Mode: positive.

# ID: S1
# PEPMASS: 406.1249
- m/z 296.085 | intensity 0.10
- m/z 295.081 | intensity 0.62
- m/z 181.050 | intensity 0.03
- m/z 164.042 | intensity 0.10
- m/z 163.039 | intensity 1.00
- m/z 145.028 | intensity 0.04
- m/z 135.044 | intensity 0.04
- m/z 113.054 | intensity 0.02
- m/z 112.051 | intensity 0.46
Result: Best ion formula, uncertain: C18H20N3O8+. Likely class: Pyrimidine nucleosides. Retention time: 3.2 min.
Assigned peaks: 112.051 C4H6N3O+; 135.044 C8H7O2+; 145.028 C9H5O2+; 163.039 C9H7O3+; 295.081 C14H15O7+

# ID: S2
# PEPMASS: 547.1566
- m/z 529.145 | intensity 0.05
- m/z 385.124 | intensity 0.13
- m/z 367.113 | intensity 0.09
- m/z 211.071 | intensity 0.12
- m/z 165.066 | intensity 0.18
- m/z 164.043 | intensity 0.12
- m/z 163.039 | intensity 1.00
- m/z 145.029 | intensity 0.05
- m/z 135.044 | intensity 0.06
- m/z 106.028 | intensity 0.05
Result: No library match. Ranked ion formulas (unconfirmed): C25H27N2O12+, score 0.63. Top candidate: [M+H]+ of C25H26N2O12. Under C25H27N2O12+: assigned ions: 529.145 C25H25N2O11+, 385.124 C16H21N2O9+, 367.113 C16H19N2O8+, 211.071 C9H11N2O4+, 165.066 C8H9N2O2+, 163.039 C9H7O3+, 145.029 C9H5O2+, 135.044 C8H7O2+, 106.028 C6H4NO+. Retention time: 3.2 min.

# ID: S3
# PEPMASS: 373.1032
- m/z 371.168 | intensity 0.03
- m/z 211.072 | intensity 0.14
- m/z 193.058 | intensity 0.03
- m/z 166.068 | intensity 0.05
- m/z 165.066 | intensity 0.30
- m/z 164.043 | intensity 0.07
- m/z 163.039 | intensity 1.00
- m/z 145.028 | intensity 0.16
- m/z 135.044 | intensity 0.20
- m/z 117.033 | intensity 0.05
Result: Ion C18H17N2O7+, likely [M+H]+ of C18H16N2O7; structure open. Retention time: 3.2 min.
Candidates for C18H16N2O7 [M+H]+, with the chance of each: O=C(C=Cc1ccc(O)c(O)c1)OCC(NC(=O)c1cccnc1)C(=O)O (in silico): 15%; O=C(C=Cc1ccc(O)c(O)c1)NC(Cc1ccc([N+](=O)[O-])cc1)C(=O)O: 8%; other: 77%
Assigned peaks: 117.033 C8H5O+; 135.044 C8H7O2+; 145.028 C9H5O2+; 163.039 C9H7O3+; 165.066 C8H9N2O2+; 211.072 C9H11N2O4+

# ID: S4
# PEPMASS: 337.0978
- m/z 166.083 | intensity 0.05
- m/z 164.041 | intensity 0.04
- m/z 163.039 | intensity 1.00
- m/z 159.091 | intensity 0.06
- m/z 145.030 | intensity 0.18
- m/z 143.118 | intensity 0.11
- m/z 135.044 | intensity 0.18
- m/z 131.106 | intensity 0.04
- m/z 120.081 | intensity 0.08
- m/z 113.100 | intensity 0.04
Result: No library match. Formula: undetermined. Small ions: 120.081 C8H10N+. Retention time: 3.3 min.

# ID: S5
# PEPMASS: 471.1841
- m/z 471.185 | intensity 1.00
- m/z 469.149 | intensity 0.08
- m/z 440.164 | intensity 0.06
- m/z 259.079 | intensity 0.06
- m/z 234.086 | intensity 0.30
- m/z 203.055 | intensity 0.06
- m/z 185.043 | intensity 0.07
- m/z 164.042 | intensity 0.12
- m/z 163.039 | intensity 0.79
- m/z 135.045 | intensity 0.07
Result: Best ion formula, uncertain: C20H32NaO11+. The call may need more than this one scan. Retention time: 3.3 min.
Assigned peaks: 163.039 C9H7O3+; 185.043 C6H10NaO5+; 203.055 C8H11O6+; 234.086 C11H15NaO4+•; 259.079 C9H16NaO7+; 471.185 C20H32NaO11+ precursor

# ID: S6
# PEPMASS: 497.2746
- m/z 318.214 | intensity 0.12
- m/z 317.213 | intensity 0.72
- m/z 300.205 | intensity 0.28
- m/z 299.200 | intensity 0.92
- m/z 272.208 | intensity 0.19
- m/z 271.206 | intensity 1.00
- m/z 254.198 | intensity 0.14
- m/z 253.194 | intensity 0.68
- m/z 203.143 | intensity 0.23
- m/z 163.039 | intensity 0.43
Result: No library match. Formula: undetermined. Retention time: 3.4 min.

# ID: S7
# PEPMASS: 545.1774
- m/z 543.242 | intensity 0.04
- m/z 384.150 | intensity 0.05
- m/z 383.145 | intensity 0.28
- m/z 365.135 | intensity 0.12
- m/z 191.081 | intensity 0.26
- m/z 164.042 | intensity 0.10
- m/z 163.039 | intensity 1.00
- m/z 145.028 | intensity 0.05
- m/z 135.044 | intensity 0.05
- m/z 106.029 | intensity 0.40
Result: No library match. Ranked ion formulas (unconfirmed): C26H29N2O11+, score 0.77. Top candidate: [M+H]+ of C26H28N2O11. Under C26H29N2O11+: peaks explained: 383.145 C17H23N2O8+, 365.135 C17H21N2O7+, 191.081 C10H11N2O2+, 163.039 C9H7O3+, 145.028 C9H5O2+, 135.044 C8H7O2+, 106.029 C6H4NO+. Retention time: 3.4 min.

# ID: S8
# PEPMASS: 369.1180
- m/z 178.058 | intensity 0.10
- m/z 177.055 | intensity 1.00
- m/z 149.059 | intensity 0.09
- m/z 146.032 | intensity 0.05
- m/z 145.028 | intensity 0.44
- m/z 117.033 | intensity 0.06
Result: Tentatively 3-O-Feruloylquinic acid, COc1cc(C=CC(=O)OC2CC(O)(C(=O)O)CC(O)C2O)ccc1O (C17H20O9, [M+H]+). Likely class: Organooxygen compounds. Retention time: 3.4 min.
Candidates for C17H20O9 [M+H]+, with the chance of each: 3-O-Feruloylquinic acid, COc1cc(C=CC(=O)OC2CC(O)(C(=O)O)CC(O)C2O)ccc1O: 68%; COc1ccc(C=CC(=O)OC2CC(O)(C(=O)O)CC(O)C2O)cc1O: 8%; 4-Feruloylquinic acid, COc1cc(C=CC(=O)OC2C(O)CC(O)(C(=O)O)CC2O)ccc1O: 4%; other: 20%
Assigned peaks: 117.033 C8H5O+; 145.028 C9H5O2+; 149.059 C9H9O2+; 177.055 C10H9O3+

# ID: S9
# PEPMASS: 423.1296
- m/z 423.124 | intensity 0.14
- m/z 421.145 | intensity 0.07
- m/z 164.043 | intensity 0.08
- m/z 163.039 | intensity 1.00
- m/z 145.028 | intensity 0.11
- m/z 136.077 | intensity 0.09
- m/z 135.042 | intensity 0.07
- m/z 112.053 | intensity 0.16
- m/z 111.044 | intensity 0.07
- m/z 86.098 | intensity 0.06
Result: Best ion formula, uncertain: C20H23O10+. Retention time: 3.5 min.
Assigned peaks: 111.044 C6H7O2+; 145.028 C9H5O2+; 163.039 C9H7O3+

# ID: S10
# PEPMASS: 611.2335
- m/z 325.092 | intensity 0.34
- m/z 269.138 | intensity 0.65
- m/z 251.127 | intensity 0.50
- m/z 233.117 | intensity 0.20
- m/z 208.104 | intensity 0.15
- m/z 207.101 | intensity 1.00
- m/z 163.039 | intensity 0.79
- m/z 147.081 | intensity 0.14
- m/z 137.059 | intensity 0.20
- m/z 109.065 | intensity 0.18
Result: Best ion formula, uncertain: C29H39O14+. Retention time: 3.6 min.
Assigned peaks: 109.065 C7H9O+; 137.059 C8H9O2+; 147.081 C10H11O+; 163.039 C9H7O3+; 207.101 C12H15O3+; 233.117 C14H17O3+; 251.127 C14H19O4+; 269.138 C14H21O5+; 325.092 C15H17O8+

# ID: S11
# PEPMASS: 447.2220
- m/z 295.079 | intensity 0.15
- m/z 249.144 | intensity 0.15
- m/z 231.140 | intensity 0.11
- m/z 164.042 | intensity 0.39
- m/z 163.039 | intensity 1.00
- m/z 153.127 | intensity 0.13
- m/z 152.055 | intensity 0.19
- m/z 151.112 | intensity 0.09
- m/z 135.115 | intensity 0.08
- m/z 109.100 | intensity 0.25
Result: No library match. Formula: undetermined. Small ions: 151.112 C10H15O+. Retention time: 3.7 min.

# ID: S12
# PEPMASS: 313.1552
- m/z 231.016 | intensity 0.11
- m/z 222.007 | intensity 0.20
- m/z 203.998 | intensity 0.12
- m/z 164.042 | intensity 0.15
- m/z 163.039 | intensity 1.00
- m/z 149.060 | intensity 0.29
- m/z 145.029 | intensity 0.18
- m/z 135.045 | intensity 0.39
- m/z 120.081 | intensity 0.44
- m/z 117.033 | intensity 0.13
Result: Ion C18H21N2O3+, likely [M+H]+ of C18H20N2O3; structure open. Retention time: 3.7 min.
Assigned peaks: 117.033 C8H5O+; 120.081 C8H10N+; 145.029 C9H5O2+; 149.060 C9H9O2+; 163.039 C9H7O3+

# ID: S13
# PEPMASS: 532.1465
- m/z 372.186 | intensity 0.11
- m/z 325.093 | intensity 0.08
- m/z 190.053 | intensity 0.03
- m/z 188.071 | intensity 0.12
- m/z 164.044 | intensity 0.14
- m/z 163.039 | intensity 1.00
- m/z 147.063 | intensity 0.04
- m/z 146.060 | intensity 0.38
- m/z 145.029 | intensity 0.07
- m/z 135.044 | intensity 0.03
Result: Best ion formula, uncertain: C25H26NO12+. Retention time: 3.7 min.
Assigned peaks: 145.029 C9H5O2+; 146.060 C9H8NO+; 163.039 C9H7O3+; 188.071 C11H10NO2+; 325.093 C15H17O8+

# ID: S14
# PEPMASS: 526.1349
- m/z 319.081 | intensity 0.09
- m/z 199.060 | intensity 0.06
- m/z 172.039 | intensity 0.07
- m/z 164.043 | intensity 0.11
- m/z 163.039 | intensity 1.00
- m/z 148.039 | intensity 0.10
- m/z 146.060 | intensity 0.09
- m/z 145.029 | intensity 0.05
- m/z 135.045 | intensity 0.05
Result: Best ion formula, uncertain: C26H24NO11+. Retention time: 3.7 min.
Candidates, with the chance of each: O=C(C=Cc1ccc(O)c(O)c1)OC1CC(O)(C(=O)O)CC(O)C1OC(=O)CC1(O)C(=O)Nc2ccccc21 as [M+H-H2O]+: 21%; O=C(C=Cc1ccc(O)c(O)c1)OC1CC(O)(C(=O)O)CC(OC(=O)CC2(O)C(=O)Nc3ccccc32)C1O as [M+H-H2O]+: 12%; O=C(C=Cc1ccc(O)c(O)c1)OC1CC(C(=O)O)=CC(OC(=O)CC2(O)C(=O)Nc3ccccc32)C1O as [M+H]+ (in silico): 4%; other: 63%
Assigned peaks: 135.045 C8H7O2+; 145.029 C9H5O2+; 146.060 C9H8NO+; 148.039 C8H6NO2+; 163.039 C9H7O3+; 172.039 C10H6NO2+; 199.060 C9H11O5+; 319.081 C16H15O7+

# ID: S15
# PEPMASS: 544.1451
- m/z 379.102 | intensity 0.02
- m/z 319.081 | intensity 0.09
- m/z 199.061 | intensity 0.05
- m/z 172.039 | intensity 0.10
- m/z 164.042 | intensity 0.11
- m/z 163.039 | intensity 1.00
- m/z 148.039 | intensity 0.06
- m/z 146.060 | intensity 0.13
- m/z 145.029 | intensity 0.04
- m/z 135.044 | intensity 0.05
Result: Tentatively O=C(C=Cc1ccc(O)c(O)c1)OC1CC(O)(C(=O)O)CC(O)C1OC(=O)CC1(O)C(=O)Nc2ccccc21 or a related isomer (C26H25NO12, [M+H]+). Likely class: Organooxygen compounds. Retention time: 3.7 min.
Candidates for C26H25NO12 [M+H]+, with the chance of each: O=C(C=Cc1ccc(O)c(O)c1)OC1CC(O)(C(=O)O)CC(O)C1OC(=O)CC1(O)C(=O)Nc2ccccc21: 21%; O=C(C=Cc1ccc(O)c(O)c1)OC1CC(O)(C(=O)O)CC(OC(=O)CC2(O)C(=O)Nc3ccccc32)C1O: 18%; O=C(C=Cc1ccc(O)c(O)c1)OC1C(O)CC(O)(C(=O)O)CC1OC(=O)CC1(O)C(=O)Nc2ccccc21 (in silico): 4%; other: 57%
Assigned peaks: 135.044 C8H7O2+; 145.029 C9H5O2+; 146.060 C9H8NO+; 148.039 C8H6NO2+; 163.039 C9H7O3+; 172.039 C10H6NO2+; 199.061 C9H11O5+; 319.081 C16H15O7+

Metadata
Source given for the study: food metagenome
Acquired on: maXis
Preparation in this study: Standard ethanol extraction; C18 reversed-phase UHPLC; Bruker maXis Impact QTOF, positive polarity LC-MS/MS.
Extract: ethanol
Method: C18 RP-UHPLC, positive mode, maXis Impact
Title: GFOP - Food - Plate11 grain nut
MassIVE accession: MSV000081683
